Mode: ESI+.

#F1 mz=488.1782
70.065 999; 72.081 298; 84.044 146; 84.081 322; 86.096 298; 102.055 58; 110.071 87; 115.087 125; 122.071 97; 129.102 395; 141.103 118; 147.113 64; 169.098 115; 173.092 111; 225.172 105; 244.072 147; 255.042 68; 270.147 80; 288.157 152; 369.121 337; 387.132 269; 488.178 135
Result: Small ions: 173.092 C7H13N2O3+, 147.113 C6H15N2O2+, 141.103 C7H13N2O+, 129.102 C6H13N2O+, 122.071 C6H8N3+, 115.087 C5H11N2O+, 110.071 C5H8N3+, 102.055 C4H8NO2+, 86.096 C5H12N+, 84.081 C5H10N+, 84.044 C4H6NO+, 72.081 C4H10N+, 70.065 C4H8N+. Commonly read as 86.096 (leucine or isoleucine immonium), 84.081 (lysine or pipecolate immonium), 70.065 (proline immonium), though other structures fit. Formula candidates: C22H26N5O8+ (score 0.12, explains 100%). RT 114 s.

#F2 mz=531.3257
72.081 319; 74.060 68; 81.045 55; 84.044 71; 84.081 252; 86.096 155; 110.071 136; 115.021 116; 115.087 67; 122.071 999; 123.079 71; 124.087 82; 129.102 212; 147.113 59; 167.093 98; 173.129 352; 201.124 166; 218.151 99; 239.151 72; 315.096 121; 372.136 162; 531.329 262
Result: Small ions: 173.129 C8H17N2O2+, 147.113 C6H15N2O2+, 129.102 C6H13N2O+, 124.087 C6H10N3+, 122.071 C6H8N3+, 115.087 C5H11N2O+, 110.071 C5H8N3+, 86.096 C5H12N+, 84.081 C5H10N+, 84.044 C4H6NO+, 81.045 C4H5N2+, 74.060 C3H8NO+, 72.081 C4H10N+. Commonly read as 86.096 (leucine or isoleucine immonium), 84.081 (lysine or pipecolate immonium), though other structures fit. RT 115 s.

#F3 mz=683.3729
84.045 53 "C4H6NO+"; 84.081 316 "C5H10N+"; 110.072 74 "C5H8N3+"; 129.103 999 "C6H13N2O+"; 156.078 54 "C6H10N3O2+"; 157.098 37; 169.135 310; 185.093 55; 189.087 37; 197.130 205; 214.098 37; 240.137 95; 316.190 166; 325.227 56; 351.168 58 "C17H19N8O+"; 353.184 43 "C17H21N8O+"; 368.196 44 "C21H26N3O3+"; 410.209 39; 465.248 56; 536.326 60; 564.319 111 "C29H40N8O4+•"; 683.374 306 "C30H51N8O10+ precursor"
Result: Ion C30H51N8O10+, likely [M+H]+ of C30H50N8O10; structure open. Class: Carboxylic acids and derivatives. RT 117 s.
Structure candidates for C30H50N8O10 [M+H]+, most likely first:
CC(C)C(NC(=O)C1CCCN1C(=O)C(CCCCN)NC(=O)C(CCC(N)=O)NC(=O)C1CCC(=O)N1)C(=O)NC(C(=O)O)C(C)O (in silico): 15%
not listed: 85%

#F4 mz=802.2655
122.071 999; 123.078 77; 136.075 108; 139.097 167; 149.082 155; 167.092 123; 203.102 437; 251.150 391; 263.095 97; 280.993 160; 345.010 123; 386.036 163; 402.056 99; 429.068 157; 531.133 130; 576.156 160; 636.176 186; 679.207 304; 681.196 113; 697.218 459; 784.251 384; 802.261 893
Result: Small ions: 139.097 C6H11N4+, 122.071 C6H8N3+. RT 124 s.

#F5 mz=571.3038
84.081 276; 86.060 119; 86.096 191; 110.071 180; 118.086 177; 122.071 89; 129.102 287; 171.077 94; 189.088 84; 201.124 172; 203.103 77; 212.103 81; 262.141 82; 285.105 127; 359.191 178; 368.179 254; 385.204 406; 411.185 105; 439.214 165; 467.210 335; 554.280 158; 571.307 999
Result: Small ions: 171.077 C7H11N2O3+, 129.102 C6H13N2O+, 122.071 C6H8N3+, 118.086 C5H12NO2+, 110.071 C5H8N3+, 86.096 C5H12N+, 86.060 C4H8NO+, 84.081 C5H10N+. Commonly read as 110.071 (histidine immonium), 86.096 (leucine or isoleucine immonium), 84.081 (lysine or pipecolate immonium), though other structures fit. RT 125 s.

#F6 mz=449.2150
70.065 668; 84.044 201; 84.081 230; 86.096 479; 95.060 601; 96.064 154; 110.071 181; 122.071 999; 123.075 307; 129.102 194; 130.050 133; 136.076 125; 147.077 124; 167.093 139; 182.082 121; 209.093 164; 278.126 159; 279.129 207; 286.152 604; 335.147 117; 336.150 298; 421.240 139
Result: Small ions: 167.093 C7H11N4O+, 147.077 C5H11N2O3+, 136.076 C8H10NO+, 130.050 C5H8NO3+, 129.102 C6H13N2O+, 122.071 C6H8N3+, 110.071 C5H8N3+, 95.060 C5H7N2+, 86.096 C5H12N+, 84.081 C5H10N+, 84.044 C4H6NO+, 70.065 C4H8N+. Commonly read as 110.071 (histidine immonium), 86.096 (leucine or isoleucine immonium), 84.081 (lysine or pipecolate immonium), though other structures fit. RT 126 s.

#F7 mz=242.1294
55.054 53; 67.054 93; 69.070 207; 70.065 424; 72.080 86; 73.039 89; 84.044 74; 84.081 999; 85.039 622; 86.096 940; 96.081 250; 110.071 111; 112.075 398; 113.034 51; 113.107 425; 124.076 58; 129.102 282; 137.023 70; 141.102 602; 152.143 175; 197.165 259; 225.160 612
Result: Best ion formula, uncertain: C14H16N3O+. RT 131 s.

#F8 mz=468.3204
70.065 854 "C4H8N+"; 84.081 578 "C5H10N+"; 86.096 261 "C5H12N+"; 98.096 119 "C6H12N+"; 110.071 150 "C5H8N3+"; 129.102 160 "C6H13N2O+"; 130.086 89 "C6H12NO2+"; 142.086 145 "C7H12NO2+"; 153.139 290 "C9H17N2+"; 159.113 167 "C7H15N2O2+"; 161.129 114 "C7H17N2O2+"; 167.118 141 "C9H15N2O+"; 169.134 999 "C9H17N2O+"; 181.134 595 "C10H17N2O+"; 183.149 124 "C10H19N2O+"; 197.129 736 "C10H17N2O2+"; 209.129 503 "C11H17N2O2+"; 211.144 171 "C11H19N2O2+"; 272.197 491 "C13H26N3O3+"; 310.214 160 "C16H28N3O3+"; 324.229 191 "C17H30N3O3+"; 468.318 436 "C23H42N5O5+ precursor"
Result: Best ion formula, uncertain: C23H42N5O5+. RT 134 s.

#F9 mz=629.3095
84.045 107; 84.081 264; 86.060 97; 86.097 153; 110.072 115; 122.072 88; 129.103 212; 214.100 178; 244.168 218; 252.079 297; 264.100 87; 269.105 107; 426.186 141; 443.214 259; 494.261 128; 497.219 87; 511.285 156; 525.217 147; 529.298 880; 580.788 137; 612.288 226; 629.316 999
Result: Small ions: 110.072 C5H8N3+, 86.097 C5H12N+, 86.060 C4H8NO+, 84.081 C5H10N+, 84.045 C4H6NO+. Commonly read as 86.097 (leucine or isoleucine immonium), 84.081 (lysine or pipecolate immonium), though other structures fit. RT 135 s.

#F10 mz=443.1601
70.065 359 "C4H8N+"; 72.081 73 "C4H10N+"; 81.045 53 "C4H5N2+"; 84.081 77 "C5H10N+"; 86.096 106 "C5H12N+"; 110.071 636 "C5H8N3+"; 122.071 596 "C6H8N3+"; 123.079 640 "C6H9N3+•"; 124.087 999 "C6H10N3+"; 129.102 78 "C6H13N2O+"; 139.098 113 "C6H11N4+"; 144.048 193 "C6H10NOS+"; 253.113 51; 265.113 248; 266.097 71; 283.124 493 "C14H21NO3S+•"; 290.149 62 "C15H20N3O3+"; 309.140 69; 353.130 132 "C17H23NO5S+•"; 362.134 57 "C17H20N3O6+"; 379.161 95 "C17H23N4O6+"; 443.161 78 "C18H27N4O7S+ precursor"
Result: Ion C18H27N4O7S+, likely [M+H]+ of C18H26N4O7S; structure open. RT 140 s.

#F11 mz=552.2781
86.097 37; 110.071 999 "C5H8N3+"; 156.077 54 "C6H10N3O2+"; 181.109 26; 185.093 118 "C8H13N2O3+"; 209.104 140 "C9H13N4O2+"; 213.087 245; 227.114 654 "C9H15N4O3+"; 251.151 20; 298.177 36; 397.221 28; 435.236 37; 463.230 78 "C21H31N6O6+"; 534.267 20; 552.278 231 "C24H38N7O8+ precursor"
Result: Best ion formula, uncertain: C24H38N7O8+. Class: Polypeptides. RT 149 s.

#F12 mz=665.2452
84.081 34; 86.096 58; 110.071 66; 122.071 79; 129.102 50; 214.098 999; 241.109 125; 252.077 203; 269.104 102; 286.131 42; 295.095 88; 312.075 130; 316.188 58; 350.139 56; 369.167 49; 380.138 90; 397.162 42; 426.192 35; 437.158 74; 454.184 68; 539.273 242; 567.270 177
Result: Small ions: 129.102 C6H13N2O+, 122.071 C6H8N3+, 110.071 C5H8N3+, 86.096 C5H12N+. RT 150 s.

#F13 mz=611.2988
84.044 39 "C4H6NO+"; 84.080 102 "C5H10N+"; 86.060 51 "C4H8NO+"; 86.096 74 "C5H12N+"; 110.071 57 "C5H8N3+"; 122.071 65 "C6H8N3+"; 127.086 65 "C6H11N2O+"; 129.102 57 "C6H13N2O+"; 171.075 47 "C5H9N5O2+•"; 244.129 48 "C10H18N3O4+"; 341.219 58 "C16H29N4O4+"; 408.174 40 "C31H22N+"; 425.199 62; 476.246 48; 477.228 98 "C30H29N4O2+"; 494.255 222 "C30H32N5O2+"; 495.238 44 "C30H31N4O3+"; 511.281 49 "C30H35N6O2+"; 548.265 57 "C33H34N5O3+"; 576.263 39 "C34H34N5O4+"; 593.288 105 "C34H37N6O4+"; 611.298 999 "C34H39N6O5+ precursor"
Result: Best ion formula, uncertain: C34H39N6O5+. RT 154 s.

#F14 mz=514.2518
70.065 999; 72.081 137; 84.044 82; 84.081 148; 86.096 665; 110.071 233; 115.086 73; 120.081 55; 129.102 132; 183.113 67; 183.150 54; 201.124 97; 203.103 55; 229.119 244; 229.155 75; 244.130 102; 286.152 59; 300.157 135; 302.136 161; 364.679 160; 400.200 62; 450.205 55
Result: Small ions: 129.102 C6H13N2O+, 120.081 C8H10N+, 115.086 C5H11N2O+, 110.071 C5H8N3+, 86.096 C5H12N+, 84.081 C5H10N+, 84.044 C4H6NO+, 72.081 C4H10N+, 70.065 C4H8N+. Commonly read as 110.071 (histidine immonium), 86.096 (leucine or isoleucine immonium), 70.065 (proline immonium), though other structures fit. RT 161 s.

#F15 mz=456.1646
70.065 986 "C4H8N+"; 72.080 194 "C4H10N+"; 84.044 85 "C4H6NO+"; 84.081 482 "C5H10N+"; 86.096 198 "C5H12N+"; 110.071 97 "C5H8N3+"; 114.091 107 "C6H12NO+"; 129.102 226 "C6H13N2O+"; 130.050 94 "C5H8NO3+"; 143.118 639 "C7H15N2O+"; 144.121 318; 147.076 208 "C5H11N2O3+"; 169.133 257; 183.149 204; 190.072 96 "C8H8N5O+"; 197.128 131 "C10H17N2O2+"; 211.144 122; 244.166 106; 309.110 590 "C15H13N6O2+"; 327.120 999 "C15H15N6O3+"; 337.159 81; 343.197 76
Result: Ion C20H22N7O6+, likely [M+H]+ of C20H21N7O6; structure open. Class: Carboxylic acids and derivatives. This scan alone may not settle the call. RT 161 s.

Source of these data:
Species: Escherichia coli
MS platform: Orbitrap ID-X
Sample: extract: XAD resin; method: Orbitrap ID-X LC-MS/MS
Dataset: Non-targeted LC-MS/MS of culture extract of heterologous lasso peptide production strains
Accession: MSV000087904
